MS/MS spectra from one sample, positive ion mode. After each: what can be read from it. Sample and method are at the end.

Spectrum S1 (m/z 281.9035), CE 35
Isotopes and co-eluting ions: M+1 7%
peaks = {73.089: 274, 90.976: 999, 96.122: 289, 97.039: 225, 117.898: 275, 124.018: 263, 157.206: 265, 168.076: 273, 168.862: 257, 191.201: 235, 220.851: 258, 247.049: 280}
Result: Unassigned. Eluted at 9.4 min.

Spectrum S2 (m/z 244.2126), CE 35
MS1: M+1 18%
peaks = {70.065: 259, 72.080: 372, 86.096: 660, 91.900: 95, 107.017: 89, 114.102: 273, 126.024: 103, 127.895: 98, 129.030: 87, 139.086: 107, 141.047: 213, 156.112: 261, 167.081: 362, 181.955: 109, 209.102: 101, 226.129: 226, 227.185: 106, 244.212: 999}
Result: Best ion formula, uncertain: C11H26N5O+. A better scan would help confirm this. Confidence 0.72. Eluted at 9.5 min.
Assigned peaks: 244.212: C11H26N5O+ precursor; 227.185: C11H23N4O+ loss of NH3; 156.112: C7H14N3O+ loss of C4H12N2; 114.102: C5H12N3+; 86.096: C5H12N+; 72.080: C4H10N+; 70.065: C4H8N+

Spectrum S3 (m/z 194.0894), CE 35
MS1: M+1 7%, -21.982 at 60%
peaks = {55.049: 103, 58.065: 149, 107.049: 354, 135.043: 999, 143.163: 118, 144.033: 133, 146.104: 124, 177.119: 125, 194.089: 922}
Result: Best ion formula, uncertain: C7H13N3NaO2+. Eluted at 9.5 min.

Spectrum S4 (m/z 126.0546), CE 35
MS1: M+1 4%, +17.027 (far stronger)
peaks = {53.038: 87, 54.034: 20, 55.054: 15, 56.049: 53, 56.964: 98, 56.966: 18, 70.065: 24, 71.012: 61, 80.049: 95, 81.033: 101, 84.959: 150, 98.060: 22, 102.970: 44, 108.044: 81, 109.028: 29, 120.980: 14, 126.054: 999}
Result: Ion C6H8NO2+, likely [M+H]+ of C6H7NO2; structure open. Confidence 0.80. Eluted at 9.5 min.
Possible structures for C6H7NO2 [M+H]+ (probability): 7-methyl-4H-1,4-oxazepin-5-one, CC1=CC(=O)NC=CO1: 0.09; 2-methyl-4H-1,4-oxazepin-5-one, CC1=CNC(=O)C=CO1: 0.06; Cc1occc(=O)c1N (in silico): 0.04; 2-methyl-1,4-oxazepin-6-ol, CC1=CN=CC(O)=CO1: 0.03; Cc1c(N)occc1=O (in silico): 0.03; other: 0.75
Assigned peaks: 126.054: C6H8NO2+ precursor; 109.028: C6H5O2+ loss of NH3; 108.044: C6H6NO+ loss of H2O; 98.060: C5H8NO+ loss of CO; 81.033: C5H5O+ loss of CH3NO; 80.049: C5H6N+ loss of CH2O2; 71.012: C3H3O2+ loss of C3H5N; 70.065: C4H8N+ loss of C2O2; 56.049: C3H6N+ loss of C3H2O2; 55.054: C4H7+ loss of C2HNO2; 54.034: C3H4N+ loss of C3H4O2; 53.038: C4H5+ loss of C2H3NO2

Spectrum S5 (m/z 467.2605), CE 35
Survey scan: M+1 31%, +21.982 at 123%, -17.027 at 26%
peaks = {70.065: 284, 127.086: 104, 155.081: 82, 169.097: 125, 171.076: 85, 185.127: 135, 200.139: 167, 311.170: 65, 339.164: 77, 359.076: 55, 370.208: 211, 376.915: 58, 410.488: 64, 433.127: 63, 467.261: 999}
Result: Not annotated. Eluted at 9.5 min.

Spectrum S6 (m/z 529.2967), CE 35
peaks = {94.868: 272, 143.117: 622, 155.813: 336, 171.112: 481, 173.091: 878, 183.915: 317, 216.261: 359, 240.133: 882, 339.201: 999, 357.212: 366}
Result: Ion C23H41N6O8+, likely [M+H]+ of C23H40N6O8; structure open. A better scan would help confirm this. Confidence 0.78. Eluted at 9.4 min.
Assigned peaks: 357.212: C16H29N4O5+; 339.201: C16H27N4O4+; 240.133: C11H18N3O3+; 173.091: C7H13N2O3+; 171.112: C8H15N2O2+; 143.117: C7H15N2O+

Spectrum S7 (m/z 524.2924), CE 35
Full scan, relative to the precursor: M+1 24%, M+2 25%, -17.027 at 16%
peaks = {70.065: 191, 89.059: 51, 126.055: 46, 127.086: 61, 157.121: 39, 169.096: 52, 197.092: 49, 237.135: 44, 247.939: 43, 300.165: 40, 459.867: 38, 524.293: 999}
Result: Not annotated. Eluted at 9.4 min.

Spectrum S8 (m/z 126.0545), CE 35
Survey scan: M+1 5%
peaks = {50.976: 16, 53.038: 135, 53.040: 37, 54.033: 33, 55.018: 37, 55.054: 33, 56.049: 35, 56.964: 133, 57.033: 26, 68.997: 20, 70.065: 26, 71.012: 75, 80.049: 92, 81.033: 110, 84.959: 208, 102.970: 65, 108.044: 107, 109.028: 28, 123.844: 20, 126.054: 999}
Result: Ion C6H8NO2+, likely [M+H]+ of C6H7NO2; structure open. Confidence 0.80. Eluted at 9.4 min.
Possible structures for C6H7NO2 [M+H]+ (probability): 7-methyl-4H-1,4-oxazepin-5-one, CC1=CC(=O)NC=CO1: 0.09; 2-methyl-4H-1,4-oxazepin-5-one, CC1=CNC(=O)C=CO1: 0.06; Cc1occc(=O)c1N (in silico): 0.04; 2-methyl-1,4-oxazepin-6-ol, CC1=CN=CC(O)=CO1: 0.03; Cc1c(N)occc1=O (in silico): 0.03; other: 0.75
Assigned peaks: 126.054: C6H8NO2+ precursor; 109.028: C6H5O2+ loss of NH3; 108.044: C6H6NO+ loss of H2O; 81.033: C5H5O+ loss of CH3NO; 80.049: C5H6N+ loss of CH2O2; 71.012: C3H3O2+ loss of C3H5N; 70.065: C4H8N+ loss of C2O2; 68.997: C3HO2+ loss of C3H7N; 57.033: C3H5O+ loss of C3H3NO; 56.049: C3H6N+ loss of C3H2O2; 55.054: C4H7+ loss of C2HNO2; 55.018: C3H3O+ loss of C3H5NO; 54.033: C3H4N+ loss of C3H4O2; 53.038: C4H5+ loss of C2H3NO2

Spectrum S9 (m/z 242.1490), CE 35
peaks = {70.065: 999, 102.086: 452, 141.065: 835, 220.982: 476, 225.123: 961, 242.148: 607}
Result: Ion C11H20N3O3+, likely [M+H]+ of C11H19N3O3; structure open. Confidence 0.72. The spectrum may be mixed. Eluted at 9.5 min.
Assigned peaks: 242.148: C11H20N3O3+ precursor; 225.123: C11H17N2O3+ loss of NH3; 141.065: C6H9N2O2+; 70.065: C4H8N+

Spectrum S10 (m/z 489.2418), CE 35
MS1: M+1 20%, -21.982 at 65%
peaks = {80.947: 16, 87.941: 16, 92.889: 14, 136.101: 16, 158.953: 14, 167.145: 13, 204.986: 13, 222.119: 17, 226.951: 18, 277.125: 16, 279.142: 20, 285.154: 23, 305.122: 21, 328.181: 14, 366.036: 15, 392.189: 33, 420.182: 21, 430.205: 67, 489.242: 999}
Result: No confident match or formula. Eluted at 9.5 min.

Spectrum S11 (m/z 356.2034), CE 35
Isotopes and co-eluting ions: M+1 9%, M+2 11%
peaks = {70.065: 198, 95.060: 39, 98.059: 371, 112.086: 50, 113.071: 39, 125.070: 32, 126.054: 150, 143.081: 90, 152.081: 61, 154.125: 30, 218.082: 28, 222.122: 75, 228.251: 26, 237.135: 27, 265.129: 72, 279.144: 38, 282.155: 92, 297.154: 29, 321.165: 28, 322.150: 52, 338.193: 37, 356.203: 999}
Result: Not annotated. Eluted at 9.4 min.

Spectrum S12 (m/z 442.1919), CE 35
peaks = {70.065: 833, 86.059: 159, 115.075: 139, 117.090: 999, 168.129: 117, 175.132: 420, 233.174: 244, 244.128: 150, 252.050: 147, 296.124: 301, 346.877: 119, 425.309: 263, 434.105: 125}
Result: Ion C18H28N5O8+, likely [M+H]+ of C18H27N5O8; structure open. Confidence 0.75. The spectrum may be mixed. Eluted at 9.5 min.
Possible structures for C18H27N5O8 [M+H]+ (probability): NC(=O)CCC(NC(=O)C1CCCN1C(=O)C(CO)NC(=O)C1CCC(=O)N1)C(=O)O (in silico): 0.13; other: 0.87
Assigned peaks: 252.050: C11H10NO6+; 244.128: C10H18N3O4+; 233.174: C12H25O4+; 175.132: C9H19O3+; 117.090: C6H13O2+; 115.075: C6H11O2+; 86.059: C4H8NO+; 70.065: C4H8N+

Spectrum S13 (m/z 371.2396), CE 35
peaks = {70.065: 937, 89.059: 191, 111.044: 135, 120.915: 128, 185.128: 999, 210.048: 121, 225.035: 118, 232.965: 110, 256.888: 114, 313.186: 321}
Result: Not annotated. Eluted at 9.5 min.

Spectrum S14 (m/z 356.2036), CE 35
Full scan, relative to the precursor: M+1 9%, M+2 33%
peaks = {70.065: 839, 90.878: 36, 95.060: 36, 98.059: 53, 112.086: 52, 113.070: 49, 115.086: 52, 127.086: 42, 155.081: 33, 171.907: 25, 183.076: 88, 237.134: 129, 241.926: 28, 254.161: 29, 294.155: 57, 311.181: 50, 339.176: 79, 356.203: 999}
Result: Unknown. Eluted at 9.5 min.

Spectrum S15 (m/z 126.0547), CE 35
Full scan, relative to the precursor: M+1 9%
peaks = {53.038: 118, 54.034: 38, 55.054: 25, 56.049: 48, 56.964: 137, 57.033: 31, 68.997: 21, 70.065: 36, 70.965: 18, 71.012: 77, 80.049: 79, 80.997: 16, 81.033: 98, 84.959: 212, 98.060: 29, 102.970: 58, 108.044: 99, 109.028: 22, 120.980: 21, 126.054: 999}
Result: Ion C6H8NO2+, likely [M+H]+ of C6H7NO2; structure open. Confidence 0.80. Eluted at 9.5 min.
Possible structures for C6H7NO2 [M+H]+ (probability): 7-methyl-4H-1,4-oxazepin-5-one, CC1=CC(=O)NC=CO1: 0.09; 2-methyl-4H-1,4-oxazepin-5-one, CC1=CNC(=O)C=CO1: 0.06; Cc1occc(=O)c1N (in silico): 0.04; 2-methyl-1,4-oxazepin-6-ol, CC1=CN=CC(O)=CO1: 0.03; Cc1c(N)occc1=O (in silico): 0.03; other: 0.75
Assigned peaks: 126.054: C6H8NO2+ precursor; 109.028: C6H5O2+ loss of NH3; 108.044: C6H6NO+ loss of H2O; 98.060: C5H8NO+ loss of CO; 81.033: C5H5O+ loss of CH3NO; 80.997: C4HO2+ loss of C2H7N; 80.049: C5H6N+ loss of CH2O2; 71.012: C3H3O2+ loss of C3H5N; 70.065: C4H8N+ loss of C2O2; 68.997: C3HO2+ loss of C3H7N; 57.033: C3H5O+ loss of C3H3NO; 56.049: C3H6N+ loss of C3H2O2; 55.054: C4H7+ loss of C2HNO2; 54.034: C3H4N+ loss of C3H4O2; 53.038: C4H5+ loss of C2H3NO2

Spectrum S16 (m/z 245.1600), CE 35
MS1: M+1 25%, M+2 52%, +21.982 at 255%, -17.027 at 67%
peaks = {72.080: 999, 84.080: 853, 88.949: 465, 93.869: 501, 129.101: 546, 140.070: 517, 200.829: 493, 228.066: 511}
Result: Best ion formula, uncertain: C10H21N4O3+. A better scan would help confirm this. Confidence 0.70. Eluted at 9.5 min.
Assigned peaks: 140.070: C7H10NO2+; 129.101: C6H13N2O+; 84.080: C5H10N+; 72.080: C4H10N+

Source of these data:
Organism or sample type: Homo sapiens
Instrument: Obitrap ID-X Tribrid
Sample: material: tibial bone; method: HILIC, positive ESI, metabolomics; time: 834 days post-mortem; decomposition stage: Skeletonised; clinical group: deceased body donor
Data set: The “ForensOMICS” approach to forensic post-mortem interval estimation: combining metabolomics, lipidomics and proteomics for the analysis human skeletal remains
